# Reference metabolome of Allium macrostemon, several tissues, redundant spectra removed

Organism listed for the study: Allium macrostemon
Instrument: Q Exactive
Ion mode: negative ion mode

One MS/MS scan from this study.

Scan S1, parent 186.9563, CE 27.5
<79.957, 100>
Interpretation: [M-H]- of C3H8O3S3, probably 2,3-Dimercapto-1-propanesulfonic acid, O=S(=O)(O)CC(S)CS. Class: Organic sulfonic acids and derivatives.
Possible structures for C3H8O3S3 [M-H]- (probability): 2,3-Dimercapto-1-propanesulfonic acid, O=S(=O)(O)CC(S)CS, p=0.80 | none of these, p=0.20
